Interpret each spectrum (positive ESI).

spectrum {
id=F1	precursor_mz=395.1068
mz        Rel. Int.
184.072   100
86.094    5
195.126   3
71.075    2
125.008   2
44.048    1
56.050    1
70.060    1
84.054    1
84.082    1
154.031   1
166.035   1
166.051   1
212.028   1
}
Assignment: Tentative formulas, best first: C17H19N2O9+, score 0.32. Observed at 456 s.

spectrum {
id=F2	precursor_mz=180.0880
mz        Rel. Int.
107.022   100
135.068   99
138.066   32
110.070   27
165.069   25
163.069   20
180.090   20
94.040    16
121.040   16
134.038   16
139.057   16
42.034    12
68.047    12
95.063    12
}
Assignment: Best ion formula, uncertain: C7H10N5O+. This scan alone may not settle the call. Confidence 0.85. Observed at 457 s.
Annotated peaks: 138.066 C6H8N3O+ loss of CH2N2; 135.068 C6H7N4+ loss of CH3NO; 121.040 C6H5N2O+ loss of CH5N3; 110.070 C5H8N3+ loss of C2H2N2O; 94.040 C4H4N3+ loss of C3H6N2O; 42.034 C2H4N+

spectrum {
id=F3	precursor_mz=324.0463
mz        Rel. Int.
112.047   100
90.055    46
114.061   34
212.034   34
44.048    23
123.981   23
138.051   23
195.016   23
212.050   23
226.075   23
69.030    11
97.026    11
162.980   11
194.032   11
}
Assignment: Best ion formula, uncertain: C8H16NNaO9P+. This scan alone may not settle the call. Much of the strong signal is not assigned to this ion. Observed at 457 s.

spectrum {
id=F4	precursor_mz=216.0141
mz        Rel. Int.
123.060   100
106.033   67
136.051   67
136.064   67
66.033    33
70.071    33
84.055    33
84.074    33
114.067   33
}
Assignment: Ion formula C4H8N3NaO4P+; adduct and structure open. Another ion of the same compound would help confirm this. Much of the strong signal is not assigned to this ion. Observed at 458 s.

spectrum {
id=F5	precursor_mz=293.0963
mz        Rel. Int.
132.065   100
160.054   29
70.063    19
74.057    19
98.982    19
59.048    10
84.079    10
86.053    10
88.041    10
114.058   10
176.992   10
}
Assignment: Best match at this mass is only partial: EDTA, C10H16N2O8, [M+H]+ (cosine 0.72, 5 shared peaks). By mass alone: 132.065 C5H10NO3+, 88.041 C3H6NO2+, 84.079 C5H10N+, 59.048 C3H7O+. The spectrum may be mixed. Observed at 458 s.

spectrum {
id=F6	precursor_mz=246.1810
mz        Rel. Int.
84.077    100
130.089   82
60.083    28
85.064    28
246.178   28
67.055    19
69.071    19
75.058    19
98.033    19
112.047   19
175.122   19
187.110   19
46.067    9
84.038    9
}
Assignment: Ion formula C11H24N3O3+; adduct and structure open. This scan alone may not settle the call. Observed at 458 s.

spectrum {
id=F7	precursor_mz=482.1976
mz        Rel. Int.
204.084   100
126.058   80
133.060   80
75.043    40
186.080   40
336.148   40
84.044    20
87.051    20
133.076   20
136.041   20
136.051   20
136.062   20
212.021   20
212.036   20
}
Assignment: Ion C18H32N3O12+, likely [M+H]+ of C18H31N3O12; structure open. This scan alone may not settle the call. Confidence 0.91. Observed at 459 s.
Annotated peaks: 136.051 C6H6N3O+; 133.076 C8H9N2+; 133.060 C4H9N2O3+; 84.044 C4H6NO+; 75.043 C3H7O2+
Chance of each structure for C18H31N3O12 [M+H]+: CC(=O)NC1C(NC(=O)CC(N)C(=O)O)OC(COC2OC(C)C(O)C(O)C2O)C(O)C1O 30%; CC(=O)NC1C(O)C(O)C(CO)OC1N(C(CC(N)=O)C(=O)O)C1OC(C)C(O)C(O)C1O 3%; other 67%

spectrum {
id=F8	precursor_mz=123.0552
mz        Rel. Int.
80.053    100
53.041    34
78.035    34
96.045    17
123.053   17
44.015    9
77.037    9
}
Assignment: Ion formula C6H7N2O+; adduct and structure open. This scan alone may not settle the call. Much of the strong signal is not assigned to this ion. Observed at 459 s.

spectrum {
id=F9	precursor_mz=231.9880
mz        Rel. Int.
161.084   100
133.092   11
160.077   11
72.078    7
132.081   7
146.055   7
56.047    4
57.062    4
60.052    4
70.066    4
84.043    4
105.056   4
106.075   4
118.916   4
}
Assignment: Best ion formula, uncertain: C4H8KN3O4P+. Another ion of the same compound would help confirm this. Much of the strong signal is not assigned to this ion. The spectrum may be mixed. Observed at 459 s.

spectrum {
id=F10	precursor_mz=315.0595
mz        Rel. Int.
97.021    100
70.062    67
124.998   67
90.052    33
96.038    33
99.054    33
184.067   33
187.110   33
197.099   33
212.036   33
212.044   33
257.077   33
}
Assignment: Ion formula C8H16N2O9P+; adduct and structure open. This scan alone may not settle the call. Observed at 459 s.

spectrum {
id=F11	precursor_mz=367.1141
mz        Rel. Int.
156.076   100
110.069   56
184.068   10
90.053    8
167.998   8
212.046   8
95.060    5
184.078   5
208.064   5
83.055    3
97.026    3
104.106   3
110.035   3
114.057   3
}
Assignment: By mass alone: 95.060 C5H7N2+, 90.053 C3H8NO2+. Observed at 459 s.

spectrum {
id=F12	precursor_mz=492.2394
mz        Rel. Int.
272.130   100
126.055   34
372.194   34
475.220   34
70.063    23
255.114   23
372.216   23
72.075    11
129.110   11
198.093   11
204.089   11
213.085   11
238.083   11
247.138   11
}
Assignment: Not annotated. Observed at 459 s.

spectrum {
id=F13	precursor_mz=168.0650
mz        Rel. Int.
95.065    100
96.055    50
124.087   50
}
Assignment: Best ion formula, uncertain: C8H10NO3+. Much of the strong signal is not assigned to this ion. Observed at 460 s.

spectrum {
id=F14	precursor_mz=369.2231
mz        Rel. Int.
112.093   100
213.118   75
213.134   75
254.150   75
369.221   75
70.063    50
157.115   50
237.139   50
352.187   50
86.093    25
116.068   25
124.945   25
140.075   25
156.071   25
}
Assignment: Best ion formula, uncertain: C16H29N6O4+. This scan alone may not settle the call. Observed at 460 s.

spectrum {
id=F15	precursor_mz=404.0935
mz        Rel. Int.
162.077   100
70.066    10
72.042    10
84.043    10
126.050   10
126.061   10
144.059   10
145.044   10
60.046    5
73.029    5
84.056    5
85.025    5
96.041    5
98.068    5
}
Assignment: [M+H]+ of C12H22NO12P; best candidate, uncertain: 6-(alpha-glucosaminyl)-1D-myo-inositol 1,2-cyclic phosphate, NC1C(OC2C(O)C(O)C(O)C3OP(=O)(O)OC23)OC(CO)C(O)C1O. Confidence 0.59. Observed at 460 s.
Annotated peaks: 162.077 C6H12NO4+; 84.043 C4H6NO+; 73.029 C3H5O2+; 70.066 C4H8N+
Chance of each structure for C12H22NO12P [M+H]+: 6-(alpha-glucosaminyl)-1D-myo-inositol 1,2-cyclic phosphate, NC1C(OC2C(O)C(O)C(O)C3OP(=O)(O)OC23)OC(CO)C(O)C1O 59%; other 41%

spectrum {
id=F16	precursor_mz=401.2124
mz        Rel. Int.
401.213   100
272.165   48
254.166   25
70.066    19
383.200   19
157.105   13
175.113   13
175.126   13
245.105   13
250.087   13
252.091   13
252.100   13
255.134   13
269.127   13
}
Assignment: Mass differences fit H2O to 383.200. By mass alone: 70.066 C4H8N+. Commonly read as 70.066 (proline immonium), though other structures fit. Observed at 461 s.

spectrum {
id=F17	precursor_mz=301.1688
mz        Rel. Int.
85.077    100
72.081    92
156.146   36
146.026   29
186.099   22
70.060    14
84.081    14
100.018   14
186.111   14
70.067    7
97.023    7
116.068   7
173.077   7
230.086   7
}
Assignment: By mass alone: 85.077 C4H9N2+, 84.081 C5H10N+, 72.081 C4H10N+. Observed at 462 s.

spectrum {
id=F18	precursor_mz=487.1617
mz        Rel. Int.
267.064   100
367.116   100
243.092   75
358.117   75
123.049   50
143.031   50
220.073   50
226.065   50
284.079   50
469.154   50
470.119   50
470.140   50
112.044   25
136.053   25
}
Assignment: Best ion formula, uncertain: C17H28N4NaO11+. Another ion of the same compound would help confirm this. Confidence 0.68. Observed at 462 s.
Annotated peaks: 470.140 C17H25N3NaO11+ loss of NH3; 469.154 C17H26N4NaO10+ loss of H2O; 367.116 C16H19N2O8+

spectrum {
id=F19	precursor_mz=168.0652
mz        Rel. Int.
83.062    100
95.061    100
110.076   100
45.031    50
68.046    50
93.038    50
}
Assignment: Best ion formula, uncertain: C8H10NO3+. This scan alone may not settle the call. Much of the strong signal is not assigned to this ion. Observed at 462 s.

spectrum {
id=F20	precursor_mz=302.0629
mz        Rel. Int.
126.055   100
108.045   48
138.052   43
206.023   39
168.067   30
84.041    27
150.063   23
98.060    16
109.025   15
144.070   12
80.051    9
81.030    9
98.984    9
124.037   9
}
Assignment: [M+H]+ of C8H16NO9P; best candidate, uncertain: N-Acetyl-D-Glucosamine 6-Phosphate, CC(=O)NC1C(O)OC(COP(=O)(O)O)C(O)C1O. Likely class: Organooxygen compounds. Confidence 0.69. Observed at 462 s.
Annotated peaks: 206.023 C6H9NO5P+ loss of C2H8O4; 126.055 C6H8NO2+; 108.045 C6H6NO+; 98.984 H4O4P+; 98.060 C5H8NO+; 80.051 C5H6N+
Chance of each structure for C8H16NO9P [M+H]+: N-Acetyl-D-Glucosamine 6-Phosphate, CC(=O)NC1C(O)OC(COP(=O)(O)O)C(O)C1O 69%; CC(=O)NC(C=O)C(O)C(O)C(O)COP(=O)(O)O 3%; other 28%

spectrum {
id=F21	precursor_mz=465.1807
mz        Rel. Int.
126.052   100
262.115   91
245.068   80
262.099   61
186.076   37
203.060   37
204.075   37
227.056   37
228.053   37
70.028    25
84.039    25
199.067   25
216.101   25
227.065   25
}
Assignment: Ion C17H29N4O11+, likely [M+H]+ of C17H28N4O11; structure open. This scan alone may not settle the call. Confidence 0.91. Observed at 462 s.
Annotated peaks: 227.065 C9H11N2O5+; 216.101 C13H14NO2+; 186.076 C8H12NO4+; 70.028 C3H4NO+

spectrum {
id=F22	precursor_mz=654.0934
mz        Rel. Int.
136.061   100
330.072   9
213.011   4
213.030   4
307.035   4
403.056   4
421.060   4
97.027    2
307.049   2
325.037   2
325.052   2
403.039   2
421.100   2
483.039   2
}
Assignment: Ion C19H26N7O15P2+, likely [M+H]+ of C19H25N7O15P2; structure open. Confidence 0.76. Observed at 463 s.
Chance of each structure for C19H25N7O15P2 [M+H]+: Nc1ncnc2c1ncn2C1OC(CO)C(OP(=O)(O)OCC2OC(n3ccc(=O)[nH]c3=O)C(O)C2OP(=O)(O)O)C1O 5%; Nc1ncnc2c1ncn2C1OC(COP(=O)(O)O)C(OP(=O)(O)OCC2OC(n3ccc(=O)[nH]c3=O)C(O)C2O)C1O 5%; other 90%

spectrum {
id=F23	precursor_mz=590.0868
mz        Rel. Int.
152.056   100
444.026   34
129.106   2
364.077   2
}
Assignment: Tentatively GDP-L-fucose, CC1OC(OP(=O)(O)OP(=O)(O)OCC2OC(n3cnc4c(=O)[nH]c(N)nc43)C(O)C2O)C(O)C(O)C1O or a related isomer (C16H25N5O15P2, [M+H]+). Confidence 0.53. Observed at 463 s.
Chance of each structure for C16H25N5O15P2 [M+H]+: GDP-L-fucose, CC1OC(OP(=O)(O)OP(=O)(O)OCC2OC(n3cnc4c(=O)[nH]c(N)nc43)C(O)C2O)C(O)C(O)C1O 53%; CC(OP(=O)(OCC1OC(n2cnc3c(=O)[nH]c(N)nc32)C(O)C1O)OP(=O)(O)O)C(O)C(O)C(O)C=O 3%; other 44%

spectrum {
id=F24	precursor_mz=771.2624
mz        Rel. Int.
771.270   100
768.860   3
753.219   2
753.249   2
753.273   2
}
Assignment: Best ion formula, uncertain: C28H48N2NaO21+. Another ion of the same compound would help confirm this. Observed at 463 s.

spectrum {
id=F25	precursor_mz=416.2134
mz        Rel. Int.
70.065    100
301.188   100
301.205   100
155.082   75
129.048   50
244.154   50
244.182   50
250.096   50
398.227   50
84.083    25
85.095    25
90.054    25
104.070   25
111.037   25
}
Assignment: By mass alone: 104.070 C4H10NO2+, 90.054 C3H8NO2+, 70.065 C4H8N+. Commonly read as 70.065 (proline immonium), though other structures fit. Observed at 464 s.

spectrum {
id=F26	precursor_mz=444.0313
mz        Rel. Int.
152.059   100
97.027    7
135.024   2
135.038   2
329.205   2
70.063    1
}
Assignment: Best ion formula, uncertain: C10H16N5O11P2+. Confidence 0.73. Observed at 464 s.
Chance of each structure for C10H15N5O11P2 [M+H]+: Guanosine diphosphate, Nc1nc(=O)c2ncn(C3OC(COP(=O)(O)OP(=O)(O)O)C(O)C3O)c2[nH]1 21%; other 79%

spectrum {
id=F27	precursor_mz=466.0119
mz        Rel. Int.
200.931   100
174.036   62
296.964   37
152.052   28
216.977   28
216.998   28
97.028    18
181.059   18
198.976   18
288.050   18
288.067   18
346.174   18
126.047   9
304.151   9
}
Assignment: Best ion formula, uncertain: C10H15N5NaO11P2+. This scan alone may not settle the call. Observed at 464 s.

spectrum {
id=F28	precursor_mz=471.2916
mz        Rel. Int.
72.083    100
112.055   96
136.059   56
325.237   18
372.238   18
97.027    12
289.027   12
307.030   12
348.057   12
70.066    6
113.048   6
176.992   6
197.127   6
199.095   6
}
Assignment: By mass alone: 70.066 C4H8N+. The spectrum may be mixed. Observed at 464 s.

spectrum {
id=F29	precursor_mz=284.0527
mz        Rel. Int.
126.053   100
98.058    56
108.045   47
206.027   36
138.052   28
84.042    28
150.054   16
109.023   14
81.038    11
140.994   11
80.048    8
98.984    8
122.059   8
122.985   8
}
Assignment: Best ion formula, uncertain: C8H15NO8P+. Confidence 0.82. Observed at 465 s.
Annotated peaks: 150.054 C8H8NO2+; 140.994 C2H6O5P+; 126.053 C6H8NO2+; 122.985 C2H4O4P+; 122.059 C7H8NO+; 108.045 C6H6NO+; 98.984 H4O4P+; 80.048 C5H6N+
Chance of each structure for C8H16NO9P [M+H-H2O]+: N-Acetyl-D-Glucosamine 6-Phosphate, CC(=O)NC1C(O)OC(COP(=O)(O)O)C(O)C1O 30%; other 70%

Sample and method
Species: Homo sapiens
Mass spectrometer: ABI Sciex 6600 TripleTOF
Run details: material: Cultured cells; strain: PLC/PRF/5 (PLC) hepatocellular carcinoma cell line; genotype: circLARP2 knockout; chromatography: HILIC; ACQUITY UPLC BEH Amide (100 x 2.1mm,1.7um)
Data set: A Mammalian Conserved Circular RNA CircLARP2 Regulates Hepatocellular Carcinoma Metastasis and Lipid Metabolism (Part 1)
